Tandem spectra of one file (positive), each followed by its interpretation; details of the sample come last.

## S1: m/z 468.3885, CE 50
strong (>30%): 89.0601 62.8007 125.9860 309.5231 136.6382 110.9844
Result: Ion formula probably C24H54NO7+. Much of the strong signal is not assigned to this ion. Retention time: 7.4 min.

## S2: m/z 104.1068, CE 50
strong (>30%): 104.1068 [C5H14NO+ precursor] 58.0652 [C3H8N+ loss of C2H6O]
medium (5-30%): 60.0809 [C3H10N+ loss of C2H4O] 40.3685
Result: Ion formula C5H14NO+; adduct and structure open. (p = 1.00). Retention time: 7.3 min.

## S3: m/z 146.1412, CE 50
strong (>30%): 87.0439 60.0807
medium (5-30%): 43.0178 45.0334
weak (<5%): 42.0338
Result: Unassigned. The spectrum may be mixed. Retention time: 6.4 min.

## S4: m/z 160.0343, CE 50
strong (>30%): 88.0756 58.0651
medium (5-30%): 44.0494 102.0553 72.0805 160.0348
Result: No confident match or formula. The spectrum may be mixed. Retention time: 7.1 min.

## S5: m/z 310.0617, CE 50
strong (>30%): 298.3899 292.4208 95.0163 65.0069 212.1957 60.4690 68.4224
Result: Ion formula C11H17KN3O3S+; adduct and structure open. Another ion of the same compound would help confirm this. Much of the strong signal is not assigned to this ion. Retention time: 6.7 min.

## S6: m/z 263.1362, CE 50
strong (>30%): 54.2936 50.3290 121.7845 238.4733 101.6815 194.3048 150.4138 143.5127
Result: Ion formula C12H20N2NaO3+; adduct and structure open. Another ion of the same compound would help confirm this. Much of the strong signal is not assigned to this ion. Retention time: 7.2 min.

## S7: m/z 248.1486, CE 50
strong (>30%): 85.0285 [C4H5O2+] 248.1461 [C11H22NO5+ precursor]
medium (5-30%): 147.1440
Result: Ion formula C11H22NO5+; adduct and structure open. A better scan would help confirm this. (p = 0.97). Retention time: 6.0 min.

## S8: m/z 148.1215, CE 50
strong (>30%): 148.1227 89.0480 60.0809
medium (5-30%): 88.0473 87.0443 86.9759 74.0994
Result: Neutral losses: C3H9N to 89.0480. The spectrum may be mixed. Retention time: 6.5 min.

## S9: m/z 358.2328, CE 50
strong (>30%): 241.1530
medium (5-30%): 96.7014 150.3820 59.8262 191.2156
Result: Ion formula probably C17H32N3O5+. A better scan would help confirm this. Retention time: 5.9 min.

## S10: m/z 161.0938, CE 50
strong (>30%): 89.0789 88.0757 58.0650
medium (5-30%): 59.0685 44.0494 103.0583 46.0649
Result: By mass alone: 88.0757 C4H10NO+, 58.0650 C3H8N+, 46.0649 C2H8N+, 44.0494 C2H6N+. The spectrum may be mixed. Retention time: 6.9 min.

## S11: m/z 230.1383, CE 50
strong (>30%): 70.0651 [C4H8N+] 143.0899 71.0686 58.0652 [C3H8N+] 60.0808 [C3H10N+] 142.0866 [C7H12NO2+ loss of C4H8O2]
medium (5-30%): 51.9001 202.2195 139.0943
Result: Ion formula probably C11H20NO4+. A better scan would help confirm this. (p = 0.78) The spectrum may be mixed. Retention time: 6.7 min.

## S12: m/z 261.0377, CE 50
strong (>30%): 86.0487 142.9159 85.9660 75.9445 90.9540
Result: Reads as inorganic or metal-containing ion. (p = 0.65). Retention time: 6.9 min.

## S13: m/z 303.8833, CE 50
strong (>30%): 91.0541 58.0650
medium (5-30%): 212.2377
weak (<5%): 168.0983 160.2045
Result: By mass alone: 91.0541 C7H7+, 58.0650 C3H8N+. The spectrum may be mixed. Retention time: 6.8 min.

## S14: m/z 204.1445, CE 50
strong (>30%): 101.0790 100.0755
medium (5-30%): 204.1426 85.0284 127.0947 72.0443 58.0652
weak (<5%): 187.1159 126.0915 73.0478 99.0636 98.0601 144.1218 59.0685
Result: No confident match or formula. Retention time: 7.0 min.

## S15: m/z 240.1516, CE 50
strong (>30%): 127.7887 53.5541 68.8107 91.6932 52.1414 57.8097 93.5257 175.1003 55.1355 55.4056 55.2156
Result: Ion formula probably C10H23O6+. What was isolated is the M+1 isotope of that ion. Retention time: 6.0 min.

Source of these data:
Species: Homo sapiens (uninfected)
Instrument: Thermo Orbitrap Exploris 240
Health: uninfected
Dose: 41 µM
Material: red blood cells
Time: 12 h
Sample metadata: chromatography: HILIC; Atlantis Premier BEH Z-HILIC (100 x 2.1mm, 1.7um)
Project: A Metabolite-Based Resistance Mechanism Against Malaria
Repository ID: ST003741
